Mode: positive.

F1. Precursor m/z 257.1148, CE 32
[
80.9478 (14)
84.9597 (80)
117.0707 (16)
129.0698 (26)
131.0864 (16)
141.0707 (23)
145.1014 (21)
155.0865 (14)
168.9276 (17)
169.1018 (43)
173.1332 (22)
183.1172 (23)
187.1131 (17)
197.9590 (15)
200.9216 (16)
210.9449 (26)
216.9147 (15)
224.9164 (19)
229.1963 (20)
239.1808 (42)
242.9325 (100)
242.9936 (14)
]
Reads as inorganic or metal-containing ion. This scan alone may not settle the call. (p = 0.78) The spectrum may be mixed. RT = 768 s

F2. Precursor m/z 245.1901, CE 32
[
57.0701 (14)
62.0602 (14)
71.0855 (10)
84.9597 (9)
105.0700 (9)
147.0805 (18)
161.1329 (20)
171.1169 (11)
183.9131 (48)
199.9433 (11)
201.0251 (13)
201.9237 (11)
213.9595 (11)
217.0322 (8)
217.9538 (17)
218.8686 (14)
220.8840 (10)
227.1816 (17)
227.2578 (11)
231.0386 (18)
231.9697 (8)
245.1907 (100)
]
Best ion formula, uncertain: C17H25O+. Possibly formed in the source. The spectrum may be mixed. RT = 769 s

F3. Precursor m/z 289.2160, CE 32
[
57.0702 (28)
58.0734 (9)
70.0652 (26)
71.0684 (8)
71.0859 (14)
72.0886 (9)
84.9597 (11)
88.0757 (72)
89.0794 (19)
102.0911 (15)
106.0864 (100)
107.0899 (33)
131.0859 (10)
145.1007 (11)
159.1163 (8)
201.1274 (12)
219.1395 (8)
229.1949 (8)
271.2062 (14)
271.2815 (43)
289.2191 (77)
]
Fragments with one fitting formula: 145.1007 C11H13+, 131.0859 C10H11+, 88.0757 C4H10NO+, 71.0859 C5H11+, 70.0652 C4H8N+, 57.0702 C4H9+. The spectrum may be mixed. RT = 769 s

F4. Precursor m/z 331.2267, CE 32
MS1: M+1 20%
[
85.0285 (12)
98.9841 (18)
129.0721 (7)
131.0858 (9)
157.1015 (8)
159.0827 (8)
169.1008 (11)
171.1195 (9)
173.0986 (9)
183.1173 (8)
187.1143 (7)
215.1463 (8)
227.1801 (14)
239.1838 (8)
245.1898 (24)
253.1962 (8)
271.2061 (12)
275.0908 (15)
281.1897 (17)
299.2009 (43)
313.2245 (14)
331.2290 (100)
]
Ion formula C21H31O3+; adduct and structure open. RT = 769 s

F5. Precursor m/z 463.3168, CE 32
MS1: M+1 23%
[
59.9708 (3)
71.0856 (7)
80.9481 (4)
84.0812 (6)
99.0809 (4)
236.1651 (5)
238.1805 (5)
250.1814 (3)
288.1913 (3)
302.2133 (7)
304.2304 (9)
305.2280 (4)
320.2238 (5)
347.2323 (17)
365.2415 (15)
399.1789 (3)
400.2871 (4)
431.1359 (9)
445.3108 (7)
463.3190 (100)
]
Fragments with one fitting formula: 99.0809 C6H11O+, 84.0812 C5H10N+, 71.0856 C5H11+. RT = 770 s

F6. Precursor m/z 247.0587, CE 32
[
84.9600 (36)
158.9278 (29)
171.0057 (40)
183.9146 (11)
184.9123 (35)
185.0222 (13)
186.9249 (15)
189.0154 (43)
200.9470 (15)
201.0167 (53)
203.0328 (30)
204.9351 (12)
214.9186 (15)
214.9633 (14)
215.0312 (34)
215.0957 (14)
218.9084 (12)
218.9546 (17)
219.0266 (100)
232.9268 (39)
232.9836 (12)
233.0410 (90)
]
Losses from the precursor: C2H4 to 219.0266, C2H6O to 201.0167. The spectrum may be mixed. RT = 773 s

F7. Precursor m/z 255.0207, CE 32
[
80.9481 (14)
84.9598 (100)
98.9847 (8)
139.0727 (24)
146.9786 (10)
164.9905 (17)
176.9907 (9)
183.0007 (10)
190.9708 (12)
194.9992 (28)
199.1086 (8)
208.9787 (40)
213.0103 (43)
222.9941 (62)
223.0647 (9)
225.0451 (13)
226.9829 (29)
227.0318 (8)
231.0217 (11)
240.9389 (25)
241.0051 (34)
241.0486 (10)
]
Reads as calcium adduct ion (CaC6H15O6S+). (p = 0.57) The spectrum may be mixed. RT = 768 s

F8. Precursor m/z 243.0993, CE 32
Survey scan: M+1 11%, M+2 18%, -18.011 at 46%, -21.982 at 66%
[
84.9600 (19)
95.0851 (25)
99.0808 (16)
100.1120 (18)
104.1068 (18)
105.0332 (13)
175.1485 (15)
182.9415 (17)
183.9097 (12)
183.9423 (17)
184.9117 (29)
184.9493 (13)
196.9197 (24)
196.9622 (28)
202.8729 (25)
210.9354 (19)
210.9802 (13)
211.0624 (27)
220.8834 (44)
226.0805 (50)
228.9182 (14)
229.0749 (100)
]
Ion formula C13H16NaO3+; adduct and structure open. This ion alone may not settle the call. Much of the strong signal is not assigned to this ion. RT = 767 s

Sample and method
Instrument: Thermo Q Exactive HF-X Orbitrap
Sample: run type: pooled QC; material: Seminal plasma; chromatography: Reversed phase; Acquity UPLC HSS T3 C18 (100 x 2.1mm, 1.8um)
Project: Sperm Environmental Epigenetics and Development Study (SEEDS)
